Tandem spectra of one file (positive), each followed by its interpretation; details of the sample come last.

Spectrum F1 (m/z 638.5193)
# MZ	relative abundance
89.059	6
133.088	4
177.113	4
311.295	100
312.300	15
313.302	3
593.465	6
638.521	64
[M+NH4]+ of C34H68O9; probably CCCCCCCCCCCCCCCCCC(=O)OCCOCCOCCOCCOCCOCCOCCOCC or a near isomer. Retention 6.4 min.
Chance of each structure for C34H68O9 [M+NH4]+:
  CCCCCCCCCCCCCCCCCC(=O)OCCOCCOCCOCCOCCOCCOCCOCC 74%
  something else 26%
Peaks:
  311.295: C20H39O2+
  593.465: C32H65O9+ loss of C2H7N
  638.521: C34H72NO9+ precursor

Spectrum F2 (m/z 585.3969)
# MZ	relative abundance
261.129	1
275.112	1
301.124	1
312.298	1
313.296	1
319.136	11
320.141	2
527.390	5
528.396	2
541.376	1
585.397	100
[M+Na]+ of C30H58O9; probably CCCCCCCCCCCCCCCCCC(=O)OCCOCCOCCOCCOCCOCC(=O)O or a near isomer. Retention 6.5 min.
Chance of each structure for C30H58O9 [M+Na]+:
  CCCCCCCCCCCCCCCCCC(=O)OCCOCCOCCOCCOCCOCC(=O)O 71%
  something else 29%
Peaks:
  275.112: C12H19O7+
  319.136: C12H24NaO8+
  527.390: C28H56NaO7+ loss of C2H2O2
  585.397: C30H58NaO9+ precursor

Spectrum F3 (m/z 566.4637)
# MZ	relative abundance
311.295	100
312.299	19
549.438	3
[M+NH4]+ of C30H60O8; probably CCCCCCCCCCCCCCCCCC(=O)OCCOCCOCCOCCOCCOCCO or a near isomer. Retention 6.5 min.
Chance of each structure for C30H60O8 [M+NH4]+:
  CCCCCCCCCCCCCCCCCC(=O)OCCOCCOCCOCCOCCOCCO 72%
  something else 28%
Peaks:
  311.295: C20H39O2+

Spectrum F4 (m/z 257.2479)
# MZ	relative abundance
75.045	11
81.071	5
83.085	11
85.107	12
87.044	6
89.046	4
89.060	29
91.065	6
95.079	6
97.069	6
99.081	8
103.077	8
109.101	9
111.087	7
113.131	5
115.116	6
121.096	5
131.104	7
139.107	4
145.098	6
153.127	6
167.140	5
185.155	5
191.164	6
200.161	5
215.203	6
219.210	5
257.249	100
By mass alone: 99.081 C6H11O+, 89.060 C4H9O2+, 87.044 C4H7O2+, 83.085 C6H11+, 75.045 C3H7O2+. Retention 6.5 min.

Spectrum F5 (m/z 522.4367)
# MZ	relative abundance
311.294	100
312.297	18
Ion formula C28H60NO7+; adduct and structure open. Much of the strong signal is not assigned to this ion. Retention 6.6 min.

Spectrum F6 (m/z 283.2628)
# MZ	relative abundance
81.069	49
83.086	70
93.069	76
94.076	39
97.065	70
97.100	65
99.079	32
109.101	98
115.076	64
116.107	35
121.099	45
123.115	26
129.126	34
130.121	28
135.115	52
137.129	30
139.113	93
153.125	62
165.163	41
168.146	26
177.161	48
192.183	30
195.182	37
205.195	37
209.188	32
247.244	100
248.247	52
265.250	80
Ion formula C18H35O2+; adduct and structure open. Retention 6.6 min.

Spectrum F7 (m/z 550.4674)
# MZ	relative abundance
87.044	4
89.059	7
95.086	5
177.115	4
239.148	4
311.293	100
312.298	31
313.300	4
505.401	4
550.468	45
Best ion formula, uncertain: C30H64NO7+. Much of the strong signal is not assigned to this ion. Retention 6.6 min.

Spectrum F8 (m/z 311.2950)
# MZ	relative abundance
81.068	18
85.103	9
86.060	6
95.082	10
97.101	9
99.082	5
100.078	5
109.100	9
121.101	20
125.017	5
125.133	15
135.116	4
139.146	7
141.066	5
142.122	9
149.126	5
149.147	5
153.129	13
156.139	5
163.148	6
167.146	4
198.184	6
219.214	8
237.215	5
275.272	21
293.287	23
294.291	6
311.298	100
By mass alone: 125.133 C9H17+, 109.100 C8H13+, 97.101 C7H13+, 86.060 C4H8NO+. Retention 6.7 min.

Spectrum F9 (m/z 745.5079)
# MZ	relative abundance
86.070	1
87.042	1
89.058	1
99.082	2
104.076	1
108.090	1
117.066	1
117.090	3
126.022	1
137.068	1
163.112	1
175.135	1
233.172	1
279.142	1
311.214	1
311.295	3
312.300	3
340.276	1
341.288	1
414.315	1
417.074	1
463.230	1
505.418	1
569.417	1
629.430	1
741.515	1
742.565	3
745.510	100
By mass alone: 117.066 C4H9N2O2+. Retention 6.7 min.

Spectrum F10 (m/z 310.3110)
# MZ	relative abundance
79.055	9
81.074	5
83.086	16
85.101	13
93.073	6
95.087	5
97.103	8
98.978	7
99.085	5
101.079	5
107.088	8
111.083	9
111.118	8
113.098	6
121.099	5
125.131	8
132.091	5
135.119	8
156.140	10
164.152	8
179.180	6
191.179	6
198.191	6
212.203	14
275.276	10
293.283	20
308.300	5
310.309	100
Tentatively the lipid FA 20:1 amide (C20H39NO, [M+H]+). Retention 6.7 min.

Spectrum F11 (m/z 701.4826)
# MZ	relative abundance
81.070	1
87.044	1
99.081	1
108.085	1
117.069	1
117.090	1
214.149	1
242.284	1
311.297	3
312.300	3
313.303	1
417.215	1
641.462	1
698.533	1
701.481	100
Best ion formula, uncertain: C36H70NaO11+. This scan alone may not settle the call. Retention 6.8 min.

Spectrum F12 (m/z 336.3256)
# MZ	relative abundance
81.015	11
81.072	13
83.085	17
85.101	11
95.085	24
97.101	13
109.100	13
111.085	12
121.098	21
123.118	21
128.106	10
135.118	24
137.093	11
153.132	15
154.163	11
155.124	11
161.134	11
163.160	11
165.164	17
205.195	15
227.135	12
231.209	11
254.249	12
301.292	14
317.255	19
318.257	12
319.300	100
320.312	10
Tentatively the lipid FA 22:2 amide (C22H41NO, [M+H]+). Retention 6.8 min.

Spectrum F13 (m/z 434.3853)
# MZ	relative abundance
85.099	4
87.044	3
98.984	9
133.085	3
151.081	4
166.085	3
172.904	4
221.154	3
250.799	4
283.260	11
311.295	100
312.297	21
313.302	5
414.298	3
Ion formula C24H52NO5+; adduct and structure open. Much of the strong signal is not assigned to this ion. Retention 6.9 min.

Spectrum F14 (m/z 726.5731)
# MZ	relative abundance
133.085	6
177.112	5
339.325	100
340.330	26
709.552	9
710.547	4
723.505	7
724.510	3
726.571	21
C38H80NO11+; most likely C38H76O11 as [M+NH4]+. No structure assigned. Retention 6.9 min.
Chance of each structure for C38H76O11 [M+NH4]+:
  CCCCCCCCC=CCCCCCCCCOCCOCCOCCOCCOCCOCCOCCOCCOCCOCCO 23%
  CCCCCCCCCCCCCCCCCCCC(=O)OCCOCCOCCOCCOCCOCCOCCOCCOCCO (in silico) 11%
  something else 66%
Peaks:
  339.325: C22H43O2+
  726.571: C38H80NO11+ precursor

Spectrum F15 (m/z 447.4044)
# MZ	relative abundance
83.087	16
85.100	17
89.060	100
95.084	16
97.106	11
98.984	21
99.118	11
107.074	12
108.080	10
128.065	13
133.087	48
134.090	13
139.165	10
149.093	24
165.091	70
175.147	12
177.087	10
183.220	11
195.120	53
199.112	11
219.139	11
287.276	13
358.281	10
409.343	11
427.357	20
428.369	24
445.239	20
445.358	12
Best ion formula, uncertain: C26H55O5+. Retention 7.2 min.

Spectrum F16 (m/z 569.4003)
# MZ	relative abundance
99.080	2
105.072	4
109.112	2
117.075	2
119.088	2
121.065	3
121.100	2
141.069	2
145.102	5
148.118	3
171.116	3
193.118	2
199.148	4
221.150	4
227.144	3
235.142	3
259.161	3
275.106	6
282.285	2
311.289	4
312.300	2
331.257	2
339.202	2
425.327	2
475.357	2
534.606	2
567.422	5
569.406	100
Best ion formula, uncertain: C30H58NaO8+. Another ion of the same compound would help confirm this. Retention 7.2 min.

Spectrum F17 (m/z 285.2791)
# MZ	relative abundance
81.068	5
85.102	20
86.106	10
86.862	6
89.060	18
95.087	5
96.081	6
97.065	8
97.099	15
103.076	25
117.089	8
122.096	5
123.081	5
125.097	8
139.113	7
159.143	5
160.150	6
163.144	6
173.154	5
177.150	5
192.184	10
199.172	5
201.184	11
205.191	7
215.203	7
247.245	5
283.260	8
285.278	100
Ion formula C18H37O2+; adduct and structure open. Retention 7.3 min.

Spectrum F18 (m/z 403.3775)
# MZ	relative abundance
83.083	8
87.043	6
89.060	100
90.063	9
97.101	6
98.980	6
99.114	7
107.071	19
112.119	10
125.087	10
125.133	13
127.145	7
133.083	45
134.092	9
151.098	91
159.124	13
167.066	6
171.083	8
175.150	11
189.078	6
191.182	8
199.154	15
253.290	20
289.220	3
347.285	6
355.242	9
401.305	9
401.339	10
Ion formula C24H51O4+; adduct and structure open. This scan alone may not settle the call. Retention 7.3 min.

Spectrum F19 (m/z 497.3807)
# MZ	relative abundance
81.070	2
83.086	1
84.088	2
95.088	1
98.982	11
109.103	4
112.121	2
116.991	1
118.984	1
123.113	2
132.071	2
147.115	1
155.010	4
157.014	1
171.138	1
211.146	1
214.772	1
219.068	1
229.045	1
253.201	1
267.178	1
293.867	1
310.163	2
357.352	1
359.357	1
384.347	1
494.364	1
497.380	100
By mass alone: 171.138 C10H19O2+, 83.086 C6H11+, 81.070 C6H9+. Retention 7.4 min.

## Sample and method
Sample origin: Homo sapiens
Instrument: maXis
Extract: 90% ethanol-water
Material: feces (swab extract)
Title: AMG Veg 500 09222016
